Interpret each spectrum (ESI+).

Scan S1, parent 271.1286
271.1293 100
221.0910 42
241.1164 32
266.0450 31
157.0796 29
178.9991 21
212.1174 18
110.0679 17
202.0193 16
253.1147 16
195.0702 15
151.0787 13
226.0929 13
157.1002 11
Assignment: Best ion formula, uncertain: C12H19N2O5+. tR 80 s.

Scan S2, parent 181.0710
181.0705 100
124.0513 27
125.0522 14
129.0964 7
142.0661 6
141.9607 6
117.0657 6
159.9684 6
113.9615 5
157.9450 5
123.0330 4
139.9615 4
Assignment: Best ion formula, uncertain: C7H9N4O2+. This scan alone may not settle the call. tR 90 s.

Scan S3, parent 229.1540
229.1528 100 "C11H21N2O3+ (precursor)"
116.0692 74 "C5H10NO2+"
86.0966 54 "C5H12N+"
204.9692 15
213.1706 9
227.1279 9
212.0587 8
138.0857 8
86.0358 8
109.0761 7 "C6H9N2+"
144.9195 7
178.0148 7
186.0938 6
204.9399 6
Assignment: C11H21N2O3+; most likely C11H20N2O3 as [M+H]+. No structure assigned. Likely class: Carboxylic acids and derivatives. This scan alone may not settle the call. tR 92 s.

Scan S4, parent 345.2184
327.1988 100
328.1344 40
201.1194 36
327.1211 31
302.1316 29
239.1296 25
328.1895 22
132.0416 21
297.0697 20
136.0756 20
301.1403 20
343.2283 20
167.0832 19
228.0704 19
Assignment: Neutral losses: NH3 to 328.1895. Low-mass fragments fit 136.0756 C8H10NO+. Often a marker: 136.0756 (tyrosine immonium); isomers are possible. tR 94 s.

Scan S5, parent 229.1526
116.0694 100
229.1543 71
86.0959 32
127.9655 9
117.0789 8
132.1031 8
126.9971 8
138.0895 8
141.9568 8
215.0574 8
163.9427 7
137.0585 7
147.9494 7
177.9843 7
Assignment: Low-mass fragments fit 116.0694 C5H10NO2+, 86.0959 C5H12N+. Often a marker: 86.0959 (leucine or isoleucine immonium); isomers are possible. tR 95 s.

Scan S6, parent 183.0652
165.0532 100 "C9H9O3+"
137.0587 62 "C8H9O2+"
159.9683 35
123.0429 24 "C7H7O2+"
141.9544 18
113.9650 10
161.0168 9
166.0574 7
131.9760 7
142.9598 7
109.0645 5 "C7H9O+"
183.0643 4 "C9H11O4+ (precursor)"
97.9475 4
Assignment: Tentatively 3,5-Dihydroxyphenylpropionoic acid, O=C(O)CCc1cc(O)cc(O)c1 (C9H10O4, [M+H]+). tR 97 s.
Possible structures for C9H10O4 [M+H]+ (probability): 3,5-Dihydroxyphenylpropionoic acid, O=C(O)CCc1cc(O)cc(O)c1 (0.61); other (0.39)

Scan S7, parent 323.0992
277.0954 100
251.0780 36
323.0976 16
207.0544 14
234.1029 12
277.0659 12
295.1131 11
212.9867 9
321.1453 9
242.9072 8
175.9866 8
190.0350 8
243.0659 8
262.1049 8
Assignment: Not annotated. tR 99 s.

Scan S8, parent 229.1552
116.0698 100 "C5H10NO2+"
86.0954 74 "C5H12N+"
229.1535 60 "C11H21N2O3+ (precursor)"
184.0981 14
186.9531 11
210.0825 9
118.0710 8
164.1136 8
125.0980 8
194.9564 7
165.0874 7
184.0462 7
127.0894 7
213.1382 7
Assignment: Best ion formula, uncertain: C11H21N2O3+. Likely class: Carboxylic acids and derivatives. tR 100 s.
Possible structures for C11H20N2O3 [M+H]+ (probability): H-Ile-Pro-OH, CCC(C)C(N)C(=O)N1CCCC1C(=O)O (0.15); Leucylproline, CC(C)CC(N)C(=O)N1CCCC1C(=O)O (0.08); other (0.77)

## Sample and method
Species: Homo sapiens
Mass spectrometer: maXis impact HD
Preparation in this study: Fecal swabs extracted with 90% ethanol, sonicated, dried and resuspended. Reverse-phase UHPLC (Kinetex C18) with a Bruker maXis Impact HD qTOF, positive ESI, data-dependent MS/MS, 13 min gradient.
Extract: 90% ethanol-water
Method: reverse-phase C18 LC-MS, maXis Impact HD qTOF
Material: stool (fecal swab)
Dataset: American Gut Phase 1 - Metabolomics
